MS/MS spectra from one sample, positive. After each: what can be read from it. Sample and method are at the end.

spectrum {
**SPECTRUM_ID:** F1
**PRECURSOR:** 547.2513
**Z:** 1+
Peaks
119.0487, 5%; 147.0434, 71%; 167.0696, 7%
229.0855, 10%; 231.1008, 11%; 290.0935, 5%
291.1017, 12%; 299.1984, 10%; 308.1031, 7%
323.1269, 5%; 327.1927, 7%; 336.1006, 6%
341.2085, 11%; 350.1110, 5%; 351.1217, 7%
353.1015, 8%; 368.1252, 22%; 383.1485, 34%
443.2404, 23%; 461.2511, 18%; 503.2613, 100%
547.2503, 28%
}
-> Likely formula C27H40O10 ([M+Na]+, ion C27H40NaO10+). Retention 12.2 min.

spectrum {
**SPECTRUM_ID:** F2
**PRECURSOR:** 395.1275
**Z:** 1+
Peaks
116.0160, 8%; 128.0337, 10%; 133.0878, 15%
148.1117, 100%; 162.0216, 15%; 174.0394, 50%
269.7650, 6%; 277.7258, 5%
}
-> Formula candidates: C18H23N2O6S+ 0.75. The first would be C18H22N2O6S as [M+H]+. Under C18H23N2O6S+: main product ions: 174.0394 C6H8NO5+, 162.0216 C5H8NO3S+, 148.1117 C10H14N+, 128.0337 C5H6NO3+, 116.0160 C4H6NOS+. Retention 12.1 min.

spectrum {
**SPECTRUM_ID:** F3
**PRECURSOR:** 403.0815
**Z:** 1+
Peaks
82.8932, 5%; 121.0279, 100% C7H5O2+; 145.0288, 8% C9H5O2+
176.9567, 6%; 283.0605, 7%; 283.1816, 6%
}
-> Ion formula probably C23H15O7+. Possibly formed in the source. Retention 12.1 min.

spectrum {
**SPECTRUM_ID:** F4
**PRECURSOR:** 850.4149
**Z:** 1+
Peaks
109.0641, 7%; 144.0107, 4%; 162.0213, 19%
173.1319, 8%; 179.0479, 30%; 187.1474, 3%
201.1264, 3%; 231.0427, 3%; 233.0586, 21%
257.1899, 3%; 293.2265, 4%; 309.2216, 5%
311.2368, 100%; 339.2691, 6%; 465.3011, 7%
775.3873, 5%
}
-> Fragments with one fitting formula: 173.1319 C13H17+, 109.0641 C7H9O+. Retention 12.2 min.

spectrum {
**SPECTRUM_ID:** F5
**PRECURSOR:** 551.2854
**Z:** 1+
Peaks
81.0330, 14% C5H5O+; 85.0280, 8% C4H5O2+; 87.0074, 4% C3H3O3+
95.0852, 6% C7H11+; 97.1007, 5% C7H13+; 99.0436, 7% C5H7O2+
109.0278, 22% C6H5O2+; 109.1003, 6% C8H13+; 121.1008, 8% C9H13+
123.1162, 10% C9H15+; 127.0384, 40% C6H7O3+; 135.1163, 11% C10H15+
147.1165, 11% C11H15+; 149.1321, 17% C11H17+; 161.1320, 22% C12H17+
175.1477, 24% C13H19+; 187.1476, 7% C14H19+; 201.1642, 6%
213.0381, 5% C9H9O6+; 257.2263, 100% C19H29+; 275.2379, 6%
285.2214, 7%
}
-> Tentatively C=C1CC23CCC4C(C)(C(=O)OC5OC(COC(=O)CC(=O)O)C(O)C(O)C5O)CCCC4(C)C2CCC1C3 or a related isomer (C29H42O10, [M+H]+). Likely class: Prenol lipids. Retention 12.2 min.
Candidates for C29H42O10 [M+H]+, with the chance of each: C=C1CC23CCC4C(C)(C(=O)OC5OC(COC(=O)CC(=O)O)C(O)C(O)C5O)CCCC4(C)C2CCC1C3 0.28; C=C1CC23CCC4C(C)(C(=O)OC5OC(CO)C(O)C(O)C5OC(=O)CC(=O)O)CCCC4(C)C2CCC1C3 0.04; not listed 0.68

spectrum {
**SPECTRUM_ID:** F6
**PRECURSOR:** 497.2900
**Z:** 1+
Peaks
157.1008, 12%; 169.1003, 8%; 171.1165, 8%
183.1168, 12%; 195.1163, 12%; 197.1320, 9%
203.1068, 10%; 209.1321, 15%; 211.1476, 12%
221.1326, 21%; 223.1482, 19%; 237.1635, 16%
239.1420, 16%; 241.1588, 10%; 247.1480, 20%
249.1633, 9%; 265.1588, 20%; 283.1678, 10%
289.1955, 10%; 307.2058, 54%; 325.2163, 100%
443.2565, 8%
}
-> The ion is C30H41O6+. Retention 12.1 min.

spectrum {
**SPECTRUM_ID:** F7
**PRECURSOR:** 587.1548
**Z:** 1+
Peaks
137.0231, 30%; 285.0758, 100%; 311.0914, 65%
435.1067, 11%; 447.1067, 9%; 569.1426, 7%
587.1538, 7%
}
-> Ion formula probably C32H27O11+. Retention 12.1 min.

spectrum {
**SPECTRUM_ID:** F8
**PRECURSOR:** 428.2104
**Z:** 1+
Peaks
97.1014, 6% C7H13+; 109.1012, 10% C8H13+; 124.1117, 6% C8H14N+
125.0963, 7% C8H13O+; 126.0367, 11% C6H8NS+; 158.0989, 9% C8H16NS+
168.0841, 18% C9H14NS+; 172.0419, 6% C7H10NO2S+; 182.0997, 21% C10H16NS+
184.0787, 47% C9H14NOS+; 210.0944, 100% C11H16NOS+; 214.0895, 22% C10H16NO2S+
228.0815, 7%; 228.1049, 61% C11H18NO2S+; 230.1211, 11%
254.0854, 7%; 255.0918, 8%; 256.1000, 17% C12H18NO3S+
336.1996, 18%; 354.2104, 12%; 364.1924, 7% C20H30NO3S+
382.2067, 8%
}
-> Ion formula probably C21H34NO6S+. Retention 12.2 min.

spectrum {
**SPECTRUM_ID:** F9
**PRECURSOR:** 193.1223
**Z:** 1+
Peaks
82.7337, 6%; 107.0486, 18% C7H7O+; 134.1035, 7%
135.0435, 100% C8H7O2+; 135.2883, 6%; 136.6110, 6%
148.5107, 9%; 148.5215, 13%; 148.5326, 7%
173.4972, 8%; 173.5126, 16%
}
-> Likely formula C12H16O2 ([M+H]+, ion C12H17O2+). Retention 12.1 min.
Candidates for C12H16O2 [M+H]+, with the chance of each: Benzyl isovalerate, CC(C)CC(=O)OCc1ccccc1 0.14; not listed 0.86

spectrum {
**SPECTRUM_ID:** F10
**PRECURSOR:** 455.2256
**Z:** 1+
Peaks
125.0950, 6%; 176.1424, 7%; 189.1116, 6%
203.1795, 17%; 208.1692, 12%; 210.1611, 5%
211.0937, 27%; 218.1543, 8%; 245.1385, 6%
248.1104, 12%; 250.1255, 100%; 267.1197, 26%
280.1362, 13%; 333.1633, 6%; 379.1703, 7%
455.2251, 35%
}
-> Ion formula probably C21H36NaO9+. A better scan would help confirm this. Much of the strong signal is not assigned to this ion. Retention 12.1 min.

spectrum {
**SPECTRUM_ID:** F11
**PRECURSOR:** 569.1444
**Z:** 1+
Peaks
121.0280, 3%; 255.0643, 3%; 269.0799, 7% C16H13O4+
285.0747, 8% C16H13O5+; 335.0543, 4% C19H11O6+; 415.0810, 14%
416.0888, 7%; 429.0959, 5% C25H17O7+; 430.1056, 4%
431.1121, 26% C25H19O7+; 519.1070, 12% C31H19O8+; 536.1105, 16%
551.1333, 100% C32H23O9+
}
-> Likely formula C32H24O10 ([M+H]+, ion C32H25O10+). Retention 12.2 min.

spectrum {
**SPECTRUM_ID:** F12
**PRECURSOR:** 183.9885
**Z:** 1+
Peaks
108.0024, 10% C6H4S+•; 120.0441, 3%; 122.0055, 8% C6H4NS+
130.0393, 4%; 138.9669, 4%; 165.9779, 100% C7H4NS2+
183.9881, 5% precursor
}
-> Tentatively 2-hydroxysulfanyl-1,3-benzothiazole, OSc1nc2ccccc2s1 (C7H5NOS2, [M+H]+). Retention 12.1 min.
Candidates for C7H5NOS2 [M+H]+, with the chance of each: 2-hydroxysulfanyl-1,3-benzothiazole, OSc1nc2ccccc2s1 0.58; not listed 0.42

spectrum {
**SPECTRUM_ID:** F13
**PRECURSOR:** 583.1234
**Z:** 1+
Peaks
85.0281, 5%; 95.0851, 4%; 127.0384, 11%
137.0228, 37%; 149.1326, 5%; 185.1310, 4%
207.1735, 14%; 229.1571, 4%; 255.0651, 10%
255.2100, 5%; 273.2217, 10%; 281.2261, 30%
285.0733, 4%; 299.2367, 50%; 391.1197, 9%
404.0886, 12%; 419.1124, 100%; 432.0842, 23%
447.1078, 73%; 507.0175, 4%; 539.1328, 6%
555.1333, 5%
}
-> Ion formula probably C32H23O11+. Retention 12.0 min.

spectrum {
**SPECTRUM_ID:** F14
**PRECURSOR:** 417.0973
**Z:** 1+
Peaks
121.0279, 100% C7H5O2+; 155.0097, 3%; 201.0538, 3%
255.0645, 4% C15H11O4+; 297.0757, 29%; 323.0559, 6%
375.0874, 4%
}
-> Likely formula C24H16O7 ([M+H]+, ion C24H17O7+). Retention 12.3 min.

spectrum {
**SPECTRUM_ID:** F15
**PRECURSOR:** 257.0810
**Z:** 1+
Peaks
117.0330, 3%; 119.0487, 12% C8H7O+; 123.0437, 4%
137.0229, 100% C7H5O3+; 147.0437, 36% C9H7O2+; 211.0752, 7% C14H11O2+
239.0695, 4%; 242.0573, 4%; 257.0804, 5% precursor
}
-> [M+H]+ of C15H12O4; probably isoliquiritigenin, O=C(C=Cc1ccc(O)cc1)c1ccc(O)cc1O or a near isomer. Retention 12.5 min.
Candidates for C15H12O4 [M+H]+, with the chance of each: isoliquiritigenin, O=C(C=Cc1ccc(O)cc1)c1ccc(O)cc1O 0.21; Liquiritigenin, O=C1CC(c2ccc(O)cc2)Oc2cc(O)ccc21 0.12; not listed 0.67

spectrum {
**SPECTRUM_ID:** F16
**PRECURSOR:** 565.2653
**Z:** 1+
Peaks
81.0334, 5% C5H5O+; 127.0379, 9% C6H7O3+; 135.1165, 8% C10H15+
147.1162, 7% C11H15+; 161.1325, 11% C12H17+; 179.1060, 6% C11H15O2+
193.1210, 8% C12H17O2+; 243.2103, 100% C18H27+; 271.2048, 17% C19H27O+
289.2144, 8% C19H29O2+; 317.1728, 9% C19H25O4+; 324.3531, 4%
}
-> Ion formula probably C29H41O11+. Retention 12.2 min.

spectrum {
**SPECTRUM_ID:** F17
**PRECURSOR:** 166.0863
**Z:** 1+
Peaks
95.0486, 4% C6H7O+; 111.0436, 17% C6H7O2+; 116.9713, 4%
120.0439, 100% C7H6NO+; 121.0394, 15%; 121.0517, 88% C7H7NO+•
138.0545, 32% C7H8NO2+; 149.0831, 7%
}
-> Tentatively (NE)-N-[(4-ethoxyphenyl)methylidene]hydroxylamine, CCOc1ccc(C=NO)cc1 (C9H11NO2, [M+H]+). Retention 12.3 min.
Candidates for C9H11NO2 [M+H]+, with the chance of each: (NE)-N-[(4-ethoxyphenyl)methylidene]hydroxylamine, CCOc1ccc(C=NO)cc1 0.68; 4-(1-oxidoazetidin-1-ium-1-yl)phenol, [O-][N+]1(c2ccc(O)cc2)CCC1 0.05; not listed 0.27

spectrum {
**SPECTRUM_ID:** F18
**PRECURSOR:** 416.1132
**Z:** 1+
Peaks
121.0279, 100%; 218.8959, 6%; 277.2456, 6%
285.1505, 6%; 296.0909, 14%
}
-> Formula candidates: C24H18NO6+ 0.52. The first would be C24H17NO6 as [M+H]+. Under C24H18NO6+: main product ions: 296.0909 C17H14NO4+, 121.0279 C7H5O2+. Retention 12.2 min.

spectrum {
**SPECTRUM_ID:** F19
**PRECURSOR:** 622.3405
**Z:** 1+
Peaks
109.0642, 8% C7H9O+; 122.0265, 23% C3H8NO2S+; 159.1161, 9% C12H15+
173.1316, 9% C13H17+; 245.1891, 7% C17H25O+; 311.2367, 100% C22H31O+
535.2004, 7%
}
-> Ion formula probably C33H52NO8S+. Retention 12.0 min.

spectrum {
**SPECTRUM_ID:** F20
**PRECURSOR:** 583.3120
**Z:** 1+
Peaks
137.0234, 29% C7H5O3+; 277.9806, 25%; 281.2259, 67% C21H29+
299.2365, 100% C21H31O+; 363.2628, 32%; 419.1125, 69%
}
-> Ion formula probably C30H47O11+. A better scan would help confirm this. Retention 12.0 min.

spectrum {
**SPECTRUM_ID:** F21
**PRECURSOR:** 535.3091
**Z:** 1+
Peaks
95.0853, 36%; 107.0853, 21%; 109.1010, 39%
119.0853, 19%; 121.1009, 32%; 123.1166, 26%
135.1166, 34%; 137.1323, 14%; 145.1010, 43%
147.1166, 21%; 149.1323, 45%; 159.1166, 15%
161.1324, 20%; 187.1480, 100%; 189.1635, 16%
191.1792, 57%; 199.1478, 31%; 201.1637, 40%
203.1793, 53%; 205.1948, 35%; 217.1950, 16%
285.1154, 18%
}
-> Fragments with one fitting formula: 161.1324 C12H17+, 159.1166 C12H15+, 149.1323 C11H17+, 147.1166 C11H15+, 145.1010 C11H13+, 137.1323 C10H17+, 135.1166 C10H15+, 123.1166 C9H15+, 121.1009 C9H13+, 119.0853 C9H11+, 109.1010 C8H13+, 107.0853 C8H11+, 95.0853 C7H11+. Retention 12.5 min.

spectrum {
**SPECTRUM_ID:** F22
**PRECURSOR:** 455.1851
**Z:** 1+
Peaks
109.1007, 4%; 116.9992, 3%; 135.1166, 4% C10H15+
156.0283, 4% C6H6NO4+; 162.0212, 4% C5H8NO3S+; 176.1431, 8% C12H18N+
201.1651, 3%; 208.1687, 13% C13H22NO+; 211.8777, 3%
216.1386, 4%; 218.1535, 4% C14H20NO+; 246.1477, 6% C15H20NO2+
248.1098, 11% C14H18NOS+; 250.1257, 100% C14H20NOS+; 259.1075, 3%
280.1369, 9%; 333.1635, 3%; 335.1830, 3%
378.2327, 3%; 379.1663, 7% C19H27N2O4S+
}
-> Ion formula probably C21H31N2O7S+. Retention 12.1 min.
Candidates for C21H30N2O7S [M+H]+, with the chance of each: CCc1cccc(C)c1N(C(=O)CSCC(NC(=O)CC(=O)O)C(=O)O)C(C)COC 0.48; not listed 0.52

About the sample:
Organism or sample type: Sorghum bicolor
Instrument: Orbitrap Fusion
Method: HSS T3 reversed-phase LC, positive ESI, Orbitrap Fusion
Strain: accession PI29
Material: root
Data set: Sorghum Root Metabolomics
